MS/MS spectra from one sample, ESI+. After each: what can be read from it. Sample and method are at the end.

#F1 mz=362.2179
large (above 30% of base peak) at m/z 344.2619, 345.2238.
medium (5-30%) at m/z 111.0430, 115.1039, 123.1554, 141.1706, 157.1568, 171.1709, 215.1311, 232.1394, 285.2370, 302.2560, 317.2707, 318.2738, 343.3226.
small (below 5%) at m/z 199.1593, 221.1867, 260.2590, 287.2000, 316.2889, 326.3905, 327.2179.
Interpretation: Composition C17H32NO7+; not identified further. This scan alone may not settle the call. Elutes at 7.0 min.

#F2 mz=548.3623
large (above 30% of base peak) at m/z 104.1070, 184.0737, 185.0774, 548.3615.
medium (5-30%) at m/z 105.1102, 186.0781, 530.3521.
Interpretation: A weak lead: LPC 20:3, C28H52NO7P, [M+H]+. The selected precursor is its M+2 isotope peak. Confidence 0.64. Elutes at 7.3 min.

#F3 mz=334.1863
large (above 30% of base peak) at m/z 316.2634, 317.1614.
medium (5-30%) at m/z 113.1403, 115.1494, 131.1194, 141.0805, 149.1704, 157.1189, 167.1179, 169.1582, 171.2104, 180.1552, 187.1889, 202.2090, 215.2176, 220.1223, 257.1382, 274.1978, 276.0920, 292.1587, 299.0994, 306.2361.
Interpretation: Composition C15H28NO7+; not identified further. This scan alone may not settle the call. Elutes at 7.3 min.

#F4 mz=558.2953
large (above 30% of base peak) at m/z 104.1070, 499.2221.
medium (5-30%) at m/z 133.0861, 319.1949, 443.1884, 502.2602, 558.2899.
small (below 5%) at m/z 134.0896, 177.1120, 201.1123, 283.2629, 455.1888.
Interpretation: A weak lead: LPC 18:2, C26H50NO7P, [M+K]+. This ion alone may not settle the call. Confidence 0.64. Elutes at 7.0 min.
Peak assignments: 104.1070: C5H14NO+; 499.2221: C23H41KO7P+; 558.2899: C26H50KNO7P+ precursor

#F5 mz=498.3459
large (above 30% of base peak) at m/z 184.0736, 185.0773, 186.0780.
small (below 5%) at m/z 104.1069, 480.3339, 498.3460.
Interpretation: Best ion formula, uncertain: C24H51NO7P+. Likely class: Glycerophospholipids. The selected precursor is its M+2 isotope peak. Confidence 0.89. Elutes at 7.3 min.

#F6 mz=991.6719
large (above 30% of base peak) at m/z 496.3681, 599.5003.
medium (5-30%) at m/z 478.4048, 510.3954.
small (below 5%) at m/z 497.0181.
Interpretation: Composition C48H101N2O14P2+; not identified further. This scan alone may not settle the call. Confidence 0.96. Elutes at 7.6 min.
Peak assignments: 478.4048: C33H52NO+; 496.3681: C25H56NO4P2+; 510.3954: C33H52NO3+; 599.5003: C34H67N2O6+

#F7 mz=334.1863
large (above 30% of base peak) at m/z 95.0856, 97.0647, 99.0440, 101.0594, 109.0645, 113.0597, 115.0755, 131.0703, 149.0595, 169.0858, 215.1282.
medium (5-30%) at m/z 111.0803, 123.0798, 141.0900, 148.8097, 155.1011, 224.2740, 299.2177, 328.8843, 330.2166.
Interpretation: Likely formula C15H24O7 ([M+NH4]+, ion C15H28NO7+). This scan alone may not settle the call. Confidence 0.75. Elutes at 7.3 min.
Peak assignments: 95.0856: C7H11+; 97.0647: C6H9O+; 99.0440: C5H7O2+; 101.0594: C5H9O2+; 109.0645: C7H9O+; 111.0803: C7H11O+; 113.0597: C6H9O2+; 115.0755: C6H11O2+; 123.0798: C8H11O+; 131.0703: C6H11O3+; 149.0595: C9H9O2+; 169.0858: C9H13O3+; 215.1282: C11H19O4+

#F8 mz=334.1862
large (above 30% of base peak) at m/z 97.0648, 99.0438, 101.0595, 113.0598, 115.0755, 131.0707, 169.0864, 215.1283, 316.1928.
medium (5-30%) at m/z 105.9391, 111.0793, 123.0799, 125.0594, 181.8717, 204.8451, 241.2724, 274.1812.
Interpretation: Likely formula C15H24O7 ([M+NH4]+, ion C15H28NO7+). This scan alone may not settle the call. Confidence 0.75. Elutes at 7.0 min.
Peak assignments: 97.0648: C6H9O+; 99.0438: C5H7O2+; 101.0595: C5H9O2+; 113.0598: C6H9O2+; 115.0755: C6H11O2+; 123.0799: C8H11O+; 125.0594: C7H9O2+; 131.0707: C6H11O3+; 169.0864: C9H13O3+; 215.1283: C11H19O4+

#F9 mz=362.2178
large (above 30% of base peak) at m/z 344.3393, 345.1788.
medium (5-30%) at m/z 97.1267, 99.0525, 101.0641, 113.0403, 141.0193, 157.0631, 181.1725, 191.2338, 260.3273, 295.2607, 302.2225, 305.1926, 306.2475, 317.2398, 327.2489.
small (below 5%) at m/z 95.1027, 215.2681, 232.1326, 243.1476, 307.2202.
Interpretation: Composition C17H32NO7+; not identified further. This scan alone may not settle the call. Elutes at 7.3 min.

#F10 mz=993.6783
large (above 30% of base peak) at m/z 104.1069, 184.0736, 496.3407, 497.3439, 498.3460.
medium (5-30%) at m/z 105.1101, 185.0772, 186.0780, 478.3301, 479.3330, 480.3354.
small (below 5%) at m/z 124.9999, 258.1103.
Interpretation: Best ion formula, uncertain: C48H101N2O14P2+. The selected precursor is its M+2 isotope peak. Confidence 0.90. Elutes at 7.6 min.

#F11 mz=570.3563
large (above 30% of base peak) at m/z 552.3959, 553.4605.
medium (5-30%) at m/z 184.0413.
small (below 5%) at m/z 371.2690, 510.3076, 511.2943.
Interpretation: Best ion formula, uncertain: C30H53NO7P+. This scan alone may not settle the call. Much of the strong signal is not assigned to this ion. Elutes at 7.4 min.

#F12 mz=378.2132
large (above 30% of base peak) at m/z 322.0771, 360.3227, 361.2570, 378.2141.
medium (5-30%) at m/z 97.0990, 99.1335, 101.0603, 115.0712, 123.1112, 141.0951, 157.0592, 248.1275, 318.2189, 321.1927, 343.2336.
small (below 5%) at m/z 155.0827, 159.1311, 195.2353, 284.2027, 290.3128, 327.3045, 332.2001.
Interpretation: Small ions: 101.0603 C5H9O2+. Elutes at 7.5 min.

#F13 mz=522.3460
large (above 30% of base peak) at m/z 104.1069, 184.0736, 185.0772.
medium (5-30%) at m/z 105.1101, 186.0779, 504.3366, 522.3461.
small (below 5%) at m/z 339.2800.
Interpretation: Likely the lipid LPC 18:2 (C26H50NO7P, [M+H]+). The selected precursor is its M+2 isotope peak. Confidence 0.75. Elutes at 6.9 min.

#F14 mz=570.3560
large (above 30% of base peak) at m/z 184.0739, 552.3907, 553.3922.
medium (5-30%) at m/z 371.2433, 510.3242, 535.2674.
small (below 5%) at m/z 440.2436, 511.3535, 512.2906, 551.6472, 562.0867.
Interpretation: Composition C30H53NO7P+; not identified further. This scan alone may not settle the call. Much of the strong signal is not assigned to this ion. Elutes at 7.2 min.

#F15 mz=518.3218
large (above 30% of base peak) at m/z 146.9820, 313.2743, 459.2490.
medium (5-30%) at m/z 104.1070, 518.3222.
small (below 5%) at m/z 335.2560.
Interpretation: A weak lead: LPC 16:0, C24H50NO7P, [M+Na]+. Confidence 0.64. Elutes at 7.4 min.
Peak assignments: 104.1070: C5H14NO+; 146.9820: C2H5NaO4P+; 313.2743: C19H37O3+; 459.2490: C21H41NaO7P+; 518.3222: C24H50NNaO7P+ precursor

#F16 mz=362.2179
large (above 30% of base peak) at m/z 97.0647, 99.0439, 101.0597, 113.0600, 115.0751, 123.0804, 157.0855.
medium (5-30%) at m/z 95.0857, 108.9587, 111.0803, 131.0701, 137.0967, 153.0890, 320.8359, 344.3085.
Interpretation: Likely formula C17H28O7 ([M+NH4]+, ion C17H32NO7+). Confidence 0.79. Elutes at 7.0 min.
Peak assignments: 95.0857: C7H11+; 97.0647: C6H9O+; 99.0439: C5H7O2+; 101.0597: C5H9O2+; 111.0803: C7H11O+; 113.0600: C6H9O2+; 115.0751: C6H11O2+; 123.0804: C8H11O+; 131.0701: C6H11O3+; 137.0967: C9H13O+; 157.0855: C8H13O3+

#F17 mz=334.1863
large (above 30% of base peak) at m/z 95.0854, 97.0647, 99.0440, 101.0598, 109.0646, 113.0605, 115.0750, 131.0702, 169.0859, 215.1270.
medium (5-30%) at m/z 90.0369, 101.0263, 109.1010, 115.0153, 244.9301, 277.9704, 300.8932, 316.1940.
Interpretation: Composition C15H28NO7+; not identified further. This scan alone may not settle the call. Confidence 0.94. Elutes at 7.4 min.
Peak assignments: 95.0854: C7H11+; 97.0647: C6H9O+; 99.0440: C5H7O2+; 101.0598: C5H9O2+; 109.0646: C7H9O+; 109.1010: C8H13+; 113.0605: C6H9O2+; 115.0750: C6H11O2+; 131.0702: C6H11O3+; 169.0859: C9H13O3+; 215.1270: C11H19O4+

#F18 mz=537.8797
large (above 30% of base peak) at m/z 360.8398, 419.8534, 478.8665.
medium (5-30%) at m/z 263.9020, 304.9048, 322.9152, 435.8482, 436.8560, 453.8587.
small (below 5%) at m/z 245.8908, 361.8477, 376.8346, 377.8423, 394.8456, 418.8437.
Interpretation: Likely inorganic or metal-containing ion. Confidence 0.80. Elutes at 7.1 min.

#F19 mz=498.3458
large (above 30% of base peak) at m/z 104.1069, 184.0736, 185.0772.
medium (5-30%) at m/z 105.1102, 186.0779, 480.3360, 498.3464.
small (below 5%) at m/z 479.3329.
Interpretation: Composition C24H51NO7P+; not identified further. Likely class: Glycerophospholipids. The selected precursor is its M+2 isotope peak. Confidence 0.91. Elutes at 7.5 min.

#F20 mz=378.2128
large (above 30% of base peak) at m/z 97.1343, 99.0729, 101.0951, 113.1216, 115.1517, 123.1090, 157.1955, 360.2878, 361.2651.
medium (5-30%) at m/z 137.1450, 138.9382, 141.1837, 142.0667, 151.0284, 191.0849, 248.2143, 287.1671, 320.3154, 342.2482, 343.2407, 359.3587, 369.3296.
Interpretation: Best ion formula, uncertain: C17H32NO8+. This scan alone may not settle the call. Elutes at 7.2 min.

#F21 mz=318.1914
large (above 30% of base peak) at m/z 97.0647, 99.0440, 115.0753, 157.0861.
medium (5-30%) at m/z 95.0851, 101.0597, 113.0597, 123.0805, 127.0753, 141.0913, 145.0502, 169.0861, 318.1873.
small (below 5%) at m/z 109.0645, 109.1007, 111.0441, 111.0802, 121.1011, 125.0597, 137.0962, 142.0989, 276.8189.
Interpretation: Likely formula C15H24O6 ([M+NH4]+, ion C15H28NO6+). Confidence 0.87. Elutes at 7.1 min.
Peak assignments: 95.0851: C7H11+; 97.0647: C6H9O+; 99.0440: C5H7O2+; 101.0597: C5H9O2+; 109.0645: C7H9O+; 111.0802: C7H11O+; 113.0597: C6H9O2+; 115.0753: C6H11O2+; 123.0805: C8H11O+; 127.0753: C7H11O2+; 141.0913: C8H13O2+; 145.0502: C6H9O4+; 157.0861: C8H13O3+; 169.0861: C9H13O3+
Ranked candidates for C15H24O6 [M+NH4]+: CC=COC1C(C2COC(C)(C)O2)OC2OC(C)(C)OC21: 0.11; other: 0.89

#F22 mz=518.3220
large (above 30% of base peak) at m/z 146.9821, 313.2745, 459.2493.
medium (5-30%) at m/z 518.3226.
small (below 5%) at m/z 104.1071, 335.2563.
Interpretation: A weak lead: LPC 16:0, C24H50NO7P, [M+Na]+. Confidence 0.64. Elutes at 7.3 min.
Peak assignments: 146.9821: C2H5NaO4P+; 313.2745: C19H37O3+; 459.2493: C21H41NaO7P+; 518.3226: C24H50NNaO7P+ precursor

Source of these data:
Organism or sample type: Homo sapiens
Acquired on: LTQ Velos ETD
Run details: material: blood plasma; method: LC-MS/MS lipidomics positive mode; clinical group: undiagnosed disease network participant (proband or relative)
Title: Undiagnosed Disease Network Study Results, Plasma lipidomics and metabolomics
